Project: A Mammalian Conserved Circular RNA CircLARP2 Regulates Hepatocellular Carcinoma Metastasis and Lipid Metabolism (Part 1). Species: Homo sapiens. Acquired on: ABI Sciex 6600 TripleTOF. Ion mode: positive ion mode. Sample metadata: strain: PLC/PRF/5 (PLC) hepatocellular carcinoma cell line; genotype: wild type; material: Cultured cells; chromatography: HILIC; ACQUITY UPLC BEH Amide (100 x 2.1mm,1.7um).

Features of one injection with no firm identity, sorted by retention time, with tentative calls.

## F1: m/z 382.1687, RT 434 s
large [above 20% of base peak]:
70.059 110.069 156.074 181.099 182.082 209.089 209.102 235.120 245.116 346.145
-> Neutral losses: 2 H2O to 346.145. The spectrum may be mixed.

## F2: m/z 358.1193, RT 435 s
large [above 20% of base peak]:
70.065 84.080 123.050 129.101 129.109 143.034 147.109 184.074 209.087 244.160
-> Small ions: 84.080 C5H10N+, 70.065 C4H8N+. Possible markers: 84.080 (lysine or pipecolate immonium), 70.065 (proline immonium). The spectrum may be mixed.

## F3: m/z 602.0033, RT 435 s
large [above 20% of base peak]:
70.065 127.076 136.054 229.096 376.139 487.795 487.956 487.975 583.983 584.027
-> Best ion formula, uncertain: C15H20KN5NaO13P2+. This ion alone may not settle the call. The spectrum may be mixed.

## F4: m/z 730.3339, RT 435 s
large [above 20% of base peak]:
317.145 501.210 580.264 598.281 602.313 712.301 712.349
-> Formula candidates: C40H48N3O10+ (score 0.10, explains 88%). The spectrum may be mixed.

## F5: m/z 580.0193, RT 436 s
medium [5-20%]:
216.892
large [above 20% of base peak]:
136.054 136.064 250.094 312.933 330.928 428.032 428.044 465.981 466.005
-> Formula candidates: C20H18BrF3N3O9+ (score 0.20, explains 96%).

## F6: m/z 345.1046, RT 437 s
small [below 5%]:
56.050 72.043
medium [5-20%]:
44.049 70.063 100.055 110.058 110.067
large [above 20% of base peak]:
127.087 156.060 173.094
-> Composition C10H22N2O9P+; not identified further. This scan alone may not settle the call.

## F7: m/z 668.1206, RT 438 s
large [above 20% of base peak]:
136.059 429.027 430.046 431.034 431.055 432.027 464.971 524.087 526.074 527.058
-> Formula candidates: C35H28NO9P2+ (score 0.25, explains 96%). The spectrum may be mixed.

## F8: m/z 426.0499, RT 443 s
medium [5-20%]:
213.114 262.085 297.056 [C7H14N4O7P+]
large [above 20% of base peak]:
70.067 97.034 101.060 [C5H9O2+] 136.051 136.061 213.136 [C9H17N4O2+] 214.126
-> Likely formula C11H16N5O9PS ([M+H]+, ion C11H17N5O9PS+). This scan alone may not settle the call. (p = 0.72).
Ranked candidates for C11H16N5O9PS [M+H]+: CS(=O)(=O)OP(=O)(O)OCC1OC(n2cnc3c(N)ncnc32)C(O)C1O (in silico) 0.14 | Nc1ncnc2c1ncn2C1OC(COP(=O)(O)CS(=O)(=O)O)C(O)C1O 0.03 | something else 0.83
